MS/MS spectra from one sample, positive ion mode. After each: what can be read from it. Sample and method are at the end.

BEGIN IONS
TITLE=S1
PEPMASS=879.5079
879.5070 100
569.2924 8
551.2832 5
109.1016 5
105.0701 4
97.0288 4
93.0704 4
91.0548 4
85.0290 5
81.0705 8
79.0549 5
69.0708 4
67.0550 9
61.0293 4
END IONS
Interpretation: Ion C45H76NaO15+, likely [M+Na]+ of C45H76O15; structure open. Confidence 0.72. CE 27.5.
Assigned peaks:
879.5070: C45H76NaO15+ precursor
569.2924: C27H46NaO11+
551.2832: C27H44NaO10+
109.1016: C8H13+
105.0701: C8H9+
97.0288: C5H5O2+
93.0704: C7H9+
91.0548: C7H7+
85.0290: C4H5O2+
81.0705: C6H9+
79.0549: C6H7+
69.0708: C5H9+
67.0550: C5H7+
61.0293: C2H5O2+

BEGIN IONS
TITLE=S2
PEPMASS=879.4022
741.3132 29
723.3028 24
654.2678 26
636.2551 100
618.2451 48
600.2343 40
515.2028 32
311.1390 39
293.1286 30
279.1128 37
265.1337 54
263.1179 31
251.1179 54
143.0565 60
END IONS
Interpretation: No confident match or formula. CE 27.5.

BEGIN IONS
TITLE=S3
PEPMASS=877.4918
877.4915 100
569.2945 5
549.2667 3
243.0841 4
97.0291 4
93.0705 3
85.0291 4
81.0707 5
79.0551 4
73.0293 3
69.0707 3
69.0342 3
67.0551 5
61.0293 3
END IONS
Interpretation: Fragments with one fitting formula: 93.0705 C7H9+. CE 27.5.

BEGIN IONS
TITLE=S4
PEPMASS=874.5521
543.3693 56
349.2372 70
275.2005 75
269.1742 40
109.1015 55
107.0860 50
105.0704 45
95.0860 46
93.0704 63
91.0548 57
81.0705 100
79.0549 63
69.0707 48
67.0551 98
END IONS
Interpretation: Fragments with one fitting formula: 109.1015 C8H13+, 107.0860 C8H11+, 105.0704 C8H9+, 95.0860 C7H11+, 93.0704 C7H9+, 91.0548 C7H7+. Possible markers: 91.0548 (benzyl or tropylium). CE 27.5.

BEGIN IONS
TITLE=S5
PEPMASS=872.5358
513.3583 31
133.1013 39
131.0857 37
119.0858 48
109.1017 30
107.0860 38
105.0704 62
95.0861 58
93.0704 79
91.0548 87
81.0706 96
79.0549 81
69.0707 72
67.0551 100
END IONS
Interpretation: Fragments with one fitting formula: 133.1013 C10H13+, 131.0857 C10H11+, 119.0858 C9H11+, 109.1017 C8H13+, 107.0860 C8H11+, 105.0704 C8H9+, 95.0861 C7H11+, 93.0704 C7H9+, 91.0548 C7H7+. Possible markers: 91.0548 (benzyl or tropylium). CE 27.5.

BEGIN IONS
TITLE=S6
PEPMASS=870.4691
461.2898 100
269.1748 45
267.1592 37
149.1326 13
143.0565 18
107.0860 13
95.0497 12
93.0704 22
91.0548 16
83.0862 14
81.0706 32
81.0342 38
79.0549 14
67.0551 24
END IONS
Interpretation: Ion C40H72NO19+, likely [M+NH4]+ of C40H68O19; structure open. Confidence 0.75. CE 27.5.
Assigned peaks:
461.2898: C27H41O6+
269.1748: C15H25O4+
267.1592: C15H23O4+
149.1326: C11H17+
107.0860: C8H11+
95.0497: C6H7O+
93.0704: C7H9+
91.0548: C7H7+
83.0862: C6H11+
81.0706: C6H9+
81.0342: C5H5O+
79.0549: C6H7+
67.0551: C5H7+

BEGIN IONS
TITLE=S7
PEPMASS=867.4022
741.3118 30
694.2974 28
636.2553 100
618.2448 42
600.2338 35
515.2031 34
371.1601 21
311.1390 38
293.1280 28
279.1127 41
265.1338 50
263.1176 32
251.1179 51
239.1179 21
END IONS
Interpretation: Unknown. CE 27.5.

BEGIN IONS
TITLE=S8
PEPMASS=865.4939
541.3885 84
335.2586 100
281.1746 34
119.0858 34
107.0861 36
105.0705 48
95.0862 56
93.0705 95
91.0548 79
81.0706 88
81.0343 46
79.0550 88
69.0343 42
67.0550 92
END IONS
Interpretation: Mass differences fit C12H20O10 to 541.3885. Fragments with one fitting formula: 119.0858 C9H11+, 107.0861 C8H11+, 105.0705 C8H9+, 93.0705 C7H9+, 91.0548 C7H7+. Possible markers: 91.0548 (benzyl or tropylium). CE 27.5.

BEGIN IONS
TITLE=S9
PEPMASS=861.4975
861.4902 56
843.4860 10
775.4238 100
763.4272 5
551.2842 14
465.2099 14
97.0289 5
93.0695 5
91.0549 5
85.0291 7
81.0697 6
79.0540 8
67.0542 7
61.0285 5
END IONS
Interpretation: Mass differences fit H2O to 843.4860. Fragments with one fitting formula: 97.0289 C5H5O2+, 93.0695 C7H9+, 81.0697 C6H9+, 79.0540 C6H7+, 67.0542 C5H7+. CE 27.5.

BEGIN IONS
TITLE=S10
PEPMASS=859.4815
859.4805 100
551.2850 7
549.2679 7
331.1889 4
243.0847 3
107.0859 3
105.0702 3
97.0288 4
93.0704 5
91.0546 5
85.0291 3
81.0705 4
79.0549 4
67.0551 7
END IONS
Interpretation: Tentative composition C45H72NaO14+. Confidence 0.65. CE 27.5.
Assigned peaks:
859.4805: C45H72NaO14+ precursor
551.2850: C29H43O10+
549.2679: C27H42NaO10+
331.1889: C18H28NaO4+
243.0847: C9H16NaO6+
107.0859: C8H11+
105.0702: C8H9+
97.0288: C5H5O2+
93.0704: C7H9+
91.0546: C7H7+
85.0291: C4H5O2+
81.0705: C6H9+
79.0549: C6H7+
67.0551: C5H7+

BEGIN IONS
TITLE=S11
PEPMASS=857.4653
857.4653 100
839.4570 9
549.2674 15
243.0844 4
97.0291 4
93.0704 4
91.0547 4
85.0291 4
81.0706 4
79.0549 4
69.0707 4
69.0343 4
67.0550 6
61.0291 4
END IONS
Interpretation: Mass differences fit H2O to 839.4570. Fragments with one fitting formula: 93.0704 C7H9+, 91.0547 C7H7+. Possible markers: 91.0547 (benzyl or tropylium). CE 27.5.

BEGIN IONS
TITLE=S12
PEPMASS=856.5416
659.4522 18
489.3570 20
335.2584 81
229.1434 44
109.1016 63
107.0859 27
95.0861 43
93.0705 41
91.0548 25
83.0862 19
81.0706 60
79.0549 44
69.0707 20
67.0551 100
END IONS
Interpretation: Fragments with one fitting formula: 109.1016 C8H13+, 107.0859 C8H11+, 95.0861 C7H11+, 93.0705 C7H9+, 91.0548 C7H7+. Possible markers: 91.0548 (benzyl or tropylium). CE 27.5.

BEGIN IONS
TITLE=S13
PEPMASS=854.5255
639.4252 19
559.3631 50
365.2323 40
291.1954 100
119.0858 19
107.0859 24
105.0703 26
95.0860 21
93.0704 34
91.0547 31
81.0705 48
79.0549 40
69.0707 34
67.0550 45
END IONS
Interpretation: Fragments with one fitting formula: 119.0858 C9H11+, 107.0859 C8H11+, 105.0703 C8H9+, 95.0860 C7H11+, 93.0704 C7H9+, 91.0547 C7H7+. Possible markers: 91.0547 (benzyl or tropylium). CE 27.5.

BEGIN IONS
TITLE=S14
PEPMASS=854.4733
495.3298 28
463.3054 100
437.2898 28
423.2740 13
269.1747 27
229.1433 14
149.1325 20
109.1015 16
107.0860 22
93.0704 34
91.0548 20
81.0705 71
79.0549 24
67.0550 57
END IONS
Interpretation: Ion C40H72NO18+, likely [M+NH4]+ of C40H68O18; structure open. Confidence 0.77. CE 27.5.
Assigned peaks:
463.3054: C27H43O6+
437.2898: C25H41O6+
423.2740: C24H39O6+
269.1747: C15H25O4+
229.1433: C12H21O4+
149.1325: C11H17+
109.1015: C8H13+
107.0860: C8H11+
93.0704: C7H9+
91.0548: C7H7+
81.0705: C6H9+
79.0549: C6H7+
67.0550: C5H7+

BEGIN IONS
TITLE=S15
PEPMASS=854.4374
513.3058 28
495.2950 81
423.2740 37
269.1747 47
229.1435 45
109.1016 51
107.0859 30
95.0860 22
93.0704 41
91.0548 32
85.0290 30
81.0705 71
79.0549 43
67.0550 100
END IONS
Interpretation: Fragments with one fitting formula: 109.1016 C8H13+, 107.0859 C8H11+, 95.0860 C7H11+, 93.0704 C7H9+, 91.0548 C7H7+, 85.0290 C4H5O2+. Possible markers: 91.0548 (benzyl or tropylium). CE 27.5.

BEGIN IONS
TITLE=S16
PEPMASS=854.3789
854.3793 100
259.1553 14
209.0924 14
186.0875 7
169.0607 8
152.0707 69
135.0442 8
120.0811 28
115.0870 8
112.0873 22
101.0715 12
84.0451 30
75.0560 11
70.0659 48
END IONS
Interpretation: Fragments with one fitting formula: 169.0607 C7H9N2O3+, 152.0707 C8H10NO2+, 120.0811 C8H10N+, 115.0870 C5H11N2O+, 112.0873 C5H10N3+, 101.0715 C4H9N2O+. Possible markers: 120.0811 (phenylalanine immonium). CE 27.5.

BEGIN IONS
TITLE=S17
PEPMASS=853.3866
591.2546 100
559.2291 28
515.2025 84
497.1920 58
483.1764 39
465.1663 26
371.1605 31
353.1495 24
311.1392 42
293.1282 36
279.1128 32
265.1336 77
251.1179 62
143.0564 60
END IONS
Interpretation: No confident match or formula. CE 27.5.

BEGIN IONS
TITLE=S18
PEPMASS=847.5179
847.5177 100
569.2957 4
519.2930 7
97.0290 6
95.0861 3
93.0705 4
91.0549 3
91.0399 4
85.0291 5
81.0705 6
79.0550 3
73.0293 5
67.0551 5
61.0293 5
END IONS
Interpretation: Ion C45H76NaO13+, likely [M+Na]+ of C45H76O13; structure open. Confidence 0.75. CE 27.5.
Assigned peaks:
847.5177: C45H76NaO13+ precursor
569.2957: C29H45O11+
519.2930: C27H44NaO8+
97.0290: C5H5O2+
95.0861: C7H11+
93.0705: C7H9+
91.0549: C7H7+
91.0399: C3H7O3+
85.0291: C4H5O2+
81.0705: C6H9+
79.0550: C6H7+
73.0293: C3H5O2+
67.0551: C5H7+
61.0293: C2H5O2+

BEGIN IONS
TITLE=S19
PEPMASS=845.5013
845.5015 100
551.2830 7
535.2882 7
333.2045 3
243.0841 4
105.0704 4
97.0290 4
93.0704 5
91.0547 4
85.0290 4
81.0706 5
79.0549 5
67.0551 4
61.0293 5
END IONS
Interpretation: Fragments with one fitting formula: 105.0704 C8H9+, 97.0290 C5H5O2+, 93.0704 C7H9+, 91.0547 C7H7+, 85.0290 C4H5O2+. Possible markers: 91.0547 (benzyl or tropylium). CE 27.5.

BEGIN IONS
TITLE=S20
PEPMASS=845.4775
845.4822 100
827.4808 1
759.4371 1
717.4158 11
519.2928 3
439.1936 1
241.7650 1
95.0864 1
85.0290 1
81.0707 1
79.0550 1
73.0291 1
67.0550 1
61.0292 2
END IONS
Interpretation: Fragments with one fitting formula: 85.0290 C4H5O2+. CE 27.5.

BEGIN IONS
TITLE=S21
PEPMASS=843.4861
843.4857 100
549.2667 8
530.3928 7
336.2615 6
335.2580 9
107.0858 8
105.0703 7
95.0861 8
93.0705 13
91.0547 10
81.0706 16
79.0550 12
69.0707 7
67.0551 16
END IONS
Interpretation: Fragments with one fitting formula: 107.0858 C8H11+, 105.0703 C8H9+, 95.0861 C7H11+, 93.0705 C7H9+, 91.0547 C7H7+. Possible markers: 91.0547 (benzyl or tropylium). CE 27.5.

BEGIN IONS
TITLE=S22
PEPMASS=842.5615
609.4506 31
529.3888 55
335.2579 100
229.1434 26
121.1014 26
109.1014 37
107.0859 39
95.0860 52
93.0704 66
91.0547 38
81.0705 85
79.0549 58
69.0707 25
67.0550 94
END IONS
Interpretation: Fragments with one fitting formula: 121.1014 C9H13+, 109.1014 C8H13+, 107.0859 C8H11+, 95.0860 C7H11+, 93.0704 C7H9+, 91.0547 C7H7+. Possible markers: 91.0547 (benzyl or tropylium). CE 27.5.

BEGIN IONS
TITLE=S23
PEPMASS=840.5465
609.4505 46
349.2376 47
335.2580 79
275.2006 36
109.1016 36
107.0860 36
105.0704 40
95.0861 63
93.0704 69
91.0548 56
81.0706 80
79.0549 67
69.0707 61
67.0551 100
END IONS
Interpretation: Fragments with one fitting formula: 109.1016 C8H13+, 107.0860 C8H11+, 105.0704 C8H9+, 95.0861 C7H11+, 93.0704 C7H9+. CE 27.5.

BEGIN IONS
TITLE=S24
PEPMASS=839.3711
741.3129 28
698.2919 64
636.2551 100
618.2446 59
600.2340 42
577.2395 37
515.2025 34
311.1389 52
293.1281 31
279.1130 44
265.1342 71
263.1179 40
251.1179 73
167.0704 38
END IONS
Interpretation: Fragments with one fitting formula: 167.0704 C9H11O3+. CE 27.5.

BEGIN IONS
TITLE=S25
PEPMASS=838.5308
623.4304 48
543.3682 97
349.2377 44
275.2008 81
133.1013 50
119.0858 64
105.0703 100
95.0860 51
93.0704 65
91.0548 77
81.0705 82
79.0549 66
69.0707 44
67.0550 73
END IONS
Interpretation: Tentative composition C45H76NO13+. Confidence 0.51. CE 27.5.
Assigned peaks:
543.3682: C33H51O6+
349.2377: C21H33O4+
275.2008: C18H27O2+
133.1013: C10H13+
119.0858: C9H11+
105.0703: C8H9+
95.0860: C7H11+
93.0704: C7H9+
91.0548: C7H7+
81.0705: C6H9+
79.0549: C6H7+
69.0707: C5H9+
67.0550: C5H7+

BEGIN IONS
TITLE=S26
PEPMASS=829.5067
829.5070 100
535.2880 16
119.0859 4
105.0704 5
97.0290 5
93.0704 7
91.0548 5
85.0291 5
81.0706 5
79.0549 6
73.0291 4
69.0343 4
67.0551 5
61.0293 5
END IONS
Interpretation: Fragments with one fitting formula: 119.0859 C9H11+, 105.0704 C8H9+, 97.0290 C5H5O2+, 93.0704 C7H9+, 91.0548 C7H7+. Possible markers: 91.0548 (benzyl or tropylium). CE 27.5.

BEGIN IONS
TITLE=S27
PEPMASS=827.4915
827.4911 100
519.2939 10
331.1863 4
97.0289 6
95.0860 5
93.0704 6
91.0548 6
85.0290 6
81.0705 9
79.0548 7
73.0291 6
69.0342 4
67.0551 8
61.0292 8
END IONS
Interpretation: Ion C45H72NaO12+, likely [M+Na]+ of C45H72O12; structure open. Confidence 0.78. CE 27.5.
Assigned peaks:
827.4911: C45H72NaO12+ precursor
519.2939: C27H44NaO8+
97.0289: C5H5O2+
95.0860: C7H11+
93.0704: C7H9+
91.0548: C7H7+
85.0290: C4H5O2+
81.0705: C6H9+
79.0548: C6H7+
73.0291: C3H5O2+
69.0342: C4H5O+
67.0551: C5H7+
61.0292: C2H5O2+

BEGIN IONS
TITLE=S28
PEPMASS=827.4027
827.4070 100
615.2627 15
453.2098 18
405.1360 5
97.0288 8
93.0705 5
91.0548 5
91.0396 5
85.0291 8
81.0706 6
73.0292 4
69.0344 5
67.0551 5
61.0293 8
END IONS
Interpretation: Tentative composition C39H64NaO17+. Confidence 0.61. CE 27.5.
Assigned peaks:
827.4070: C39H64NaO17+ precursor
615.2627: C27H44NaO14+
453.2098: C21H34NaO9+
405.1360: C15H26NaO11+
97.0288: C5H5O2+
93.0705: C7H9+
91.0548: C7H7+
91.0396: C3H7O3+
85.0291: C4H5O2+
81.0706: C6H9+
73.0292: C3H5O2+
69.0344: C4H5O+
67.0551: C5H7+
61.0293: C2H5O2+

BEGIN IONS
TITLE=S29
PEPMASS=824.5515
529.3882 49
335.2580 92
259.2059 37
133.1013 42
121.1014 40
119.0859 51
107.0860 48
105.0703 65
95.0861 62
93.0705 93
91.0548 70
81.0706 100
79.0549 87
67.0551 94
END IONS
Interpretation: Fragments with one fitting formula: 133.1013 C10H13+, 121.1014 C9H13+, 119.0859 C9H11+, 107.0860 C8H11+, 105.0703 C8H9+, 95.0861 C7H11+, 91.0548 C7H7+. Possible markers: 91.0548 (benzyl or tropylium). CE 27.5.

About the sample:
Species named by the depositors: Wisteria sinensis
MS platform: Q Exactive
Title: Reference metabolome of Wisteria sinensis, several tissues, redundant spectra removed
